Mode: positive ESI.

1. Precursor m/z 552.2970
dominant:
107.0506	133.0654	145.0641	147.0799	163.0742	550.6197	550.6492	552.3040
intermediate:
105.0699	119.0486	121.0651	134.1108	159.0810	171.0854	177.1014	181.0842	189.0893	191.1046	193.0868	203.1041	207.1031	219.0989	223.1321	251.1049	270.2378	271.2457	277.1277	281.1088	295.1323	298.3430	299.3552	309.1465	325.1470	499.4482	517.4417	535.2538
Ion formula probably C32H42NO7+. A better scan would help confirm this. It comes off at 579 s.

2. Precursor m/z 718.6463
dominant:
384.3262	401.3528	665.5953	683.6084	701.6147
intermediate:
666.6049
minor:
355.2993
Ion C44H84N3O4+, likely [M+NH4]+ of C44H80N2O4; structure open. It comes off at 579 s.
Peaks:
  701.6147 C44H81N2O4+ (loss of NH3)
  683.6084 C44H79N2O3+ (loss of H2O + NH3)
  665.5953 C44H77N2O2+ (loss of 2 H2O + NH3)
  401.3528 C26H45N2O+
Structure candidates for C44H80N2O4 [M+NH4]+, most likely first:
  CCCCCCC(O)CCCCCCCCCCC(=O)NCc1cccc(CNC(=O)CCCCCCCCCCC(O)CCCCCC)c1 (0.30)
  CCCCCCC(O)CCCCCCCCCCC(=O)NCc1ccc(CNC(=O)CCCCCCCCCCC(O)CCCCCC)cc1 (0.08)
  none of these (0.62)

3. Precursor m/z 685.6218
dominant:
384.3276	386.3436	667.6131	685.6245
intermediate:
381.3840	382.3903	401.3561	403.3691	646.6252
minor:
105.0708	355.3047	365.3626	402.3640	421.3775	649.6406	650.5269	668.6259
Ion C44H81N2O3+, likely [M+H]+ of C44H80N2O3; structure open. Likely class: Fatty Acyls. It comes off at 580 s.
Peaks:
  685.6245 C44H81N2O3+ (precursor)
  667.6131 C44H79N2O2+ (loss of H2O)
  403.3691 C26H47N2O+
  401.3561 C26H45N2O+
  386.3436 C26H44NO+
  384.3276 C26H42NO+
  381.3840 C24H49N2O+
  105.0708 C8H9+
Structure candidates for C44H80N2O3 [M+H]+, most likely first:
  CCCCCCCCCCCCCCCCCC(=O)NCc1cccc(CNC(=O)CCCCCCCCCCC(O)CCCCCC)c1 (0.23)
  CCCCCCCCCCCCCCCCCC(=O)NCc1cccc(CNC(=O)CCCCCCCCCCCCCCCCCO)c1 (in silico) (0.03)
  none of these (0.74)

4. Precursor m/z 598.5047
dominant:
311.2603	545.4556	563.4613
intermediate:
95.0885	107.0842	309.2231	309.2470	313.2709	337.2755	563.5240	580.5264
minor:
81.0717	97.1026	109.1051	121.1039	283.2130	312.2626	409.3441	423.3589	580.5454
Ion C35H68NO6+, likely [M+NH4]+ of C35H64O6; structure open. It comes off at 581 s.
Peaks:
  545.4556 C35H61O4+ (loss of 2 H2O + NH3)
  337.2755 C21H37O3+
  311.2603 C19H35O3+
  309.2231 C22H29O+
  97.1026 C7H13+

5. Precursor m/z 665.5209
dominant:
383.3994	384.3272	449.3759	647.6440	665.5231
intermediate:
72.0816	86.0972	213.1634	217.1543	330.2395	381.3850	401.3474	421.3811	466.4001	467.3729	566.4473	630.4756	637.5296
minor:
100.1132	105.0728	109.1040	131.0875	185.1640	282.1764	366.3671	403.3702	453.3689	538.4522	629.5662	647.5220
Precursor loses CO to 637.5296. Low-mass fragments fit 86.0972 C5H12N+, 72.0816 C4H10N+. No confident formula. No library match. It comes off at 581 s.

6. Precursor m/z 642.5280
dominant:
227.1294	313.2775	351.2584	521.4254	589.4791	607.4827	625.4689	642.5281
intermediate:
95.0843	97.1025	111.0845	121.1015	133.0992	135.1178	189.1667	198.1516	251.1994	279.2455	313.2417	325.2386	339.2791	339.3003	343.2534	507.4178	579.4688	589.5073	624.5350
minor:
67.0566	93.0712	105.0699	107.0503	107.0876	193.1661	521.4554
Ion formula probably C37H72NO7+. A better scan would help confirm this. It comes off at 581 s.
Peaks:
  642.5281 C37H72NO7+ (precursor)
  589.5073 C34H69O7+ (loss of C3H3N)
  589.4791 C37H65O5+ (loss of 2 H2O + NH3)
  579.4688 C35H63O6+ (loss of C2H9NO)
  325.2386 C19H33O4+
  251.1994 C16H27O2+
  227.1294 C12H19O4+
  135.1178 C10H15+
  121.1015 C9H13+
  105.0699 C8H9+
  97.1025 C7H13+
  95.0843 C7H11+
  93.0712 C7H9+

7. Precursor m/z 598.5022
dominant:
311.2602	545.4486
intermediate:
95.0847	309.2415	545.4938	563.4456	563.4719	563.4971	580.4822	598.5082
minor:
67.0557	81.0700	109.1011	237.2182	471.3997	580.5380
Ion C35H68NO6+, likely [M+NH4]+ of C35H64O6; structure open. It comes off at 582 s.

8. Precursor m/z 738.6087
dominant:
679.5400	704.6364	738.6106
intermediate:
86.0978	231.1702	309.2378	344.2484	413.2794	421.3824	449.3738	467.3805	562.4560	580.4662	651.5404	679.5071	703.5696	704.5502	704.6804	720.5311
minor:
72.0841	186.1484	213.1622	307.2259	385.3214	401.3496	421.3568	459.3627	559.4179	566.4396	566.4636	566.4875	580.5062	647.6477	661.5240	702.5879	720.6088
Precursor loses H2O + NH3 to 703.5696, C3H9N to 679.5400. Low-mass fragments fit 86.0978 C5H12N+. Possible markers: 86.0978 (leucine or isoleucine immonium). No confident formula. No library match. It comes off at 585 s.

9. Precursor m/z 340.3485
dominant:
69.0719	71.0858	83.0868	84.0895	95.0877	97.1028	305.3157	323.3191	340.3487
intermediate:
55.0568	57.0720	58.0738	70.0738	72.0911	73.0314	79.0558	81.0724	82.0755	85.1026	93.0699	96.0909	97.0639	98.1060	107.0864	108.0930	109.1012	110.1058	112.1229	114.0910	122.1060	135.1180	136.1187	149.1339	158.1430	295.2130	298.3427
Ion formula probably C22H44NO+. What was isolated is the M+2 isotope of that ion. It comes off at 585 s.

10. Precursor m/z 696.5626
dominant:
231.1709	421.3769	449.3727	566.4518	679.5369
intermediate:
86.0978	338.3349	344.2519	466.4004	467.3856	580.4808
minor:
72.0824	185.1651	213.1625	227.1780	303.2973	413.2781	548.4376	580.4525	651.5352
Ion C38H74N5O6+, likely [M+NH4]+ of C38H70N4O6; structure open. It comes off at 585 s.
Peaks:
  679.5369 C38H71N4O6+ (loss of NH3)
  566.4518 C32H60N3O5+ (loss of C6H14N2O)
  231.1709 C11H23N2O3+
  185.1651 C10H21N2O+
  86.0978 C5H12N+

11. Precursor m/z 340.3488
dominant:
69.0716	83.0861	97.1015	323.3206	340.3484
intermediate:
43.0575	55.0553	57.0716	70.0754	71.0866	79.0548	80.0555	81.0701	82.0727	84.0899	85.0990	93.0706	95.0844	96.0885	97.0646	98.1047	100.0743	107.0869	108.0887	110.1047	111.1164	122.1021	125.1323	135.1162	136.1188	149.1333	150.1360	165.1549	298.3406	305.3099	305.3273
Tentatively the lipid FA 22:1 amide (C22H43NO, [M+H]+). What was isolated is the M+2 isotope of that ion. It comes off at 586 s.

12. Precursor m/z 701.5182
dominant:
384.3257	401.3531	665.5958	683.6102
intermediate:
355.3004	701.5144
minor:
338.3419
The ion is C38H70N4NaO6+. Another ion of the same compound would help confirm this. It comes off at 586 s.

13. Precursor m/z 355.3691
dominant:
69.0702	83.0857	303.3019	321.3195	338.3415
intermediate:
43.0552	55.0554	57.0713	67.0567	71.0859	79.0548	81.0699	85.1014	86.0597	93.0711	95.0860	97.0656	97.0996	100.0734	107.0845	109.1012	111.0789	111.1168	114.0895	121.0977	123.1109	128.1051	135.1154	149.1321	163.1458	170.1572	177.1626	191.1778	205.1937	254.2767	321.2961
Ion formula probably C22H47N2O+. It comes off at 586 s.
Peaks:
  338.3415 C22H44NO+ (loss of NH3)
  149.1321 C11H17+
  111.1168 C8H15+
  109.1012 C8H13+
  107.0845 C8H11+
  97.0656 C6H9O+
  95.0860 C7H11+
  93.0711 C7H9+
  86.0597 C4H8NO+
  85.1014 C6H13+
  83.0857 C6H11+
  81.0699 C6H9+
  79.0548 C6H7+
  71.0859 C5H11+
  69.0702 C5H9+
  57.0713 C4H9+
  55.0554 C4H7+
  43.0552 C3H7+

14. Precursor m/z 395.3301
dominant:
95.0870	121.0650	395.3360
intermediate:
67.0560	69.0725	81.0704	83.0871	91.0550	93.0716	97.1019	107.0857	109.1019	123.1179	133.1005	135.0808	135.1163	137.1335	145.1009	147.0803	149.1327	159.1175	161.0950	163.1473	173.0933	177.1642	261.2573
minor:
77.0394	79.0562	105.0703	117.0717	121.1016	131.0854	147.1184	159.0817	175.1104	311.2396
Ion C28H43O+, likely [M+H]+ of C28H42O; structure open. Likely class: Steroids and steroid derivatives. It comes off at 586 s.
Peaks:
  395.3360 C28H43O+ (precursor)
  261.2573 C19H33+ (loss of C9H10O)
  177.1642 C13H21+
  163.1473 C12H19+
  159.1175 C12H15+
  149.1327 C11H17+
  147.1184 C11H15+
  147.0803 C10H11O+
  145.1009 C11H13+
  137.1335 C10H17+
  135.1163 C10H15+
  135.0808 C9H11O+
  133.1005 C10H13+
  131.0854 C10H11+
  123.1179 C9H15+
  121.1016 C9H13+
  121.0650 C8H9O+
  117.0717 C9H9+
  109.1019 C8H13+
  107.0857 C8H11+
  105.0703 C8H9+
  97.1019 C7H13+
  95.0870 C7H11+
  93.0716 C7H9+
  91.0550 C7H7+
  83.0871 C6H11+
  81.0704 C6H9+
  67.0560 C5H7+
Structure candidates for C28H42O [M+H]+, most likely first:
  24-methylenecholesta-1,4-dien-3-one, C=C(CCC(C)C1CCC2C3CCC4=CC(=O)C=CC4(C)C3CCC12C)C(C)C (0.18)
  none of these (0.82)

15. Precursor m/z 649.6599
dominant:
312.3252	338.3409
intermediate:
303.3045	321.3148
Ion formula probably C42H85N2O2+. It comes off at 587 s.
Peaks:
  338.3409 C22H44NO+
  321.3148 C22H41O+
  312.3252 C20H42NO+

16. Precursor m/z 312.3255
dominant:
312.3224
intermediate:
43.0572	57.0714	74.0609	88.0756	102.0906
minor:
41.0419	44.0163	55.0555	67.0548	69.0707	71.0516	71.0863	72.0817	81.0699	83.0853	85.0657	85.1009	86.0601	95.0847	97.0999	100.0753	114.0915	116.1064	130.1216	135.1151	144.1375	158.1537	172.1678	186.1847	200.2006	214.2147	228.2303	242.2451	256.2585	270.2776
Tentative formulas, best first: C20H42NO+ (75% of fragment height). If right, neutral C20H41NO, [M+H]+. If C20H42NO+: peaks explained: 270.2776 C17H36NO+, 200.2006 C12H26NO+, 186.1847 C11H24NO+, 158.1537 C9H20NO+, 144.1375 C8H18NO+, 130.1216 C7H16NO+, 116.1064 C6H14NO+, 114.0915 C6H12NO+, 102.0906 C5H12NO+, 95.0847 C7H11+, 88.0756 C4H10NO+, 86.0601 C4H8NO+, 85.1009 C6H13+, 83.0853 C6H11+, 81.0699 C6H9+, 74.0609 C3H8NO+, 71.0863 C5H11+, 69.0707 C5H9+, 67.0548 C5H7+, 57.0714 C4H9+, 55.0555 C4H7+. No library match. It comes off at 588 s.

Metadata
Source given for the study: unidentified soil organisms
Acquired on: TripleTOF 5600
Method: positive mode, TripleTOF 5600
Material: soil
Title: Nitrogen deposition soil samples
Tags: untargeted soil metabolomics
Accession: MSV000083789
